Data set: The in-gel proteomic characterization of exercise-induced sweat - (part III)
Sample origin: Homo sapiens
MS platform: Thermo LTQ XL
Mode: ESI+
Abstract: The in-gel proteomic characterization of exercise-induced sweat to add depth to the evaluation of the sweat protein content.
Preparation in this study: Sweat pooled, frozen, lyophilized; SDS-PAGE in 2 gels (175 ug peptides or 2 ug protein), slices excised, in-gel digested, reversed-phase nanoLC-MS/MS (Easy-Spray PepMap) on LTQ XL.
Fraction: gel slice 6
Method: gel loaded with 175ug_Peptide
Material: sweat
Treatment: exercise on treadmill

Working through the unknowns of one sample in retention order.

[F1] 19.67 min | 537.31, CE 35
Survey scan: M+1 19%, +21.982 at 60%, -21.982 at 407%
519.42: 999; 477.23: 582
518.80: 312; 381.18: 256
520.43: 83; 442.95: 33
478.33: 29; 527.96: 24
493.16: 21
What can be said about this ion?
Tentative composition C33H46O4P+. The call may need more than this one scan.

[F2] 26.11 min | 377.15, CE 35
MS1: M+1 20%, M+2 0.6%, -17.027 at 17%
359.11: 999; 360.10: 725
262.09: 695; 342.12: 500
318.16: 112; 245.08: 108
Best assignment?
[M+H]+ of C17H20N4O6; a weak lead is Riboflavin, Cc1cc2nc3c(=O)[nH]c(=O)nc-3n(CC(O)C(O)C(O)CO)c2cc1C or something close to it. The call may need more than this one scan.
Ranked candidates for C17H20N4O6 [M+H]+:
- Riboflavin, Cc1cc2nc3c(=O)[nH]c(=O)nc-3n(CC(O)C(O)C(O)CO)c2cc1C 0.34
- Cc1cccc2c1nc1c(=O)n(C)c(=O)nc-1n2CC(O)C(O)C(O)CO 0.06
- Cc1cc2nc(-c3nnco3)c(=O)n(CC(O)C(O)C(O)CO)c2cc1C 0.05
- Cc1cc2nc3[nH]c(=O)n(CC(O)C(O)C(O)CO)c(=O)c3nc2cc1C 0.04
- none of these 0.51

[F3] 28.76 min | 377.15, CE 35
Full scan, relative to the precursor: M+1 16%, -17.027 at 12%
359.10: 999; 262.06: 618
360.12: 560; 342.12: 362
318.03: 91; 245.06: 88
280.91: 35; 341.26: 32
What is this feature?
Tentative composition C17H21N4O6+. The call may need more than this one scan.

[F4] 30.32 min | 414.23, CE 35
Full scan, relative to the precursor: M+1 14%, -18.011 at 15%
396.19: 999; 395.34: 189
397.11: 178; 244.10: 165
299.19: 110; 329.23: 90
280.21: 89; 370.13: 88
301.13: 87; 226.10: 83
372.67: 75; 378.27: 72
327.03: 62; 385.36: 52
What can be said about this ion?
Tentative composition C18H32N5O6+. The call may need more than this one scan.

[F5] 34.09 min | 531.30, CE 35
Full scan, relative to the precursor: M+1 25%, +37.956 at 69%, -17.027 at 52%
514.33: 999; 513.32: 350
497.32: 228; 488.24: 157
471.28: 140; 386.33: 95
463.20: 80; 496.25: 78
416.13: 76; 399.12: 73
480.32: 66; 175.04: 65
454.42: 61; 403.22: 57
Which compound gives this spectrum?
Tentative composition C27H47O8S+. The call may need more than this one scan.

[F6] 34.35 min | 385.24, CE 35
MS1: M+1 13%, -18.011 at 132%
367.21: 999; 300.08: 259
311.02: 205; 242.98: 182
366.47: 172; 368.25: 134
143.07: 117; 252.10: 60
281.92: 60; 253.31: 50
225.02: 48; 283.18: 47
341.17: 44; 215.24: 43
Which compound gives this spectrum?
Tentative composition C18H33N4O5+. The call may need more than this one scan.

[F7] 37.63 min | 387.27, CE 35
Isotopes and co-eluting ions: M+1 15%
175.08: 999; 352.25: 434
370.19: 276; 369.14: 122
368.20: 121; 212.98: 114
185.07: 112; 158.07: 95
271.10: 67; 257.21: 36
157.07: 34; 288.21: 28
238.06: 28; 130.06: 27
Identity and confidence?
Tentative composition C17H35N6O4+. The call may need more than this one scan.

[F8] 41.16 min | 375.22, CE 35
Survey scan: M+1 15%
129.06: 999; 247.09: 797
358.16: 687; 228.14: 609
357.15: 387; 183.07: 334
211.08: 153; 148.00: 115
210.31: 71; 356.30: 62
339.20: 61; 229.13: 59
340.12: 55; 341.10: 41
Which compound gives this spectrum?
Tentative composition C16H31N4O6+. The call may need more than this one scan.

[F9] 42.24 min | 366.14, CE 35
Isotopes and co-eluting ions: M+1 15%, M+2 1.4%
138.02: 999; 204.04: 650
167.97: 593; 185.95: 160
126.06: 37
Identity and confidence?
Tentative composition C14H24NO10+. The call may need more than this one scan.

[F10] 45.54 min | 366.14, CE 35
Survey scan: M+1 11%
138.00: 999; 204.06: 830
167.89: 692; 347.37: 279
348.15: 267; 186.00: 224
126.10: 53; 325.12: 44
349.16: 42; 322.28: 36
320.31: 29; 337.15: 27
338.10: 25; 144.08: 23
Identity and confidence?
Tentative composition C14H24NO10+. The call may need more than this one scan.

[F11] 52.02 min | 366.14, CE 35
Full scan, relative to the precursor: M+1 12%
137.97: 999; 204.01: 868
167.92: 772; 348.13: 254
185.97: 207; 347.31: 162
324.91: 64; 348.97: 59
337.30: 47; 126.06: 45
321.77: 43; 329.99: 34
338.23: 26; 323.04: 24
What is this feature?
Tentative composition C14H24NO10+. The call may need more than this one scan.

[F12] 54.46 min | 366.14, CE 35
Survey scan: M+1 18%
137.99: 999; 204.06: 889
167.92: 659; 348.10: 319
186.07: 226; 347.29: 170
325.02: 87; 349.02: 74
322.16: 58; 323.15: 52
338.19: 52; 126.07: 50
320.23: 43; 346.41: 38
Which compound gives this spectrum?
Tentative composition C14H24NO10+. The call may need more than this one scan.

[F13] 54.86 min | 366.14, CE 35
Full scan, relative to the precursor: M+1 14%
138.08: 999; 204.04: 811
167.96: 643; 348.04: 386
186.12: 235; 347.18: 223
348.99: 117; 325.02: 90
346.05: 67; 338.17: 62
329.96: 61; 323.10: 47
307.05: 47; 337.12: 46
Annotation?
Tentative composition C14H24NO10+. The call may need more than this one scan.

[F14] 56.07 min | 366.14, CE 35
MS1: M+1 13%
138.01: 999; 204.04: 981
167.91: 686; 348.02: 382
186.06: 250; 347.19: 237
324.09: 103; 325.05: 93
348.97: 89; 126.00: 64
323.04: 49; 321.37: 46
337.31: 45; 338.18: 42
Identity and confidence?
Tentative composition C14H24NO10+. The call may need more than this one scan.

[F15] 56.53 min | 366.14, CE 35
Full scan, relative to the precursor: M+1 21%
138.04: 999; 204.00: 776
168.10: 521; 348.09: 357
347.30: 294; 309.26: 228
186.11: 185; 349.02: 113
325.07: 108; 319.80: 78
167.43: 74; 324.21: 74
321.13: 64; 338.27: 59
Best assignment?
Tentative composition C14H24NO10+. The call may need more than this one scan.
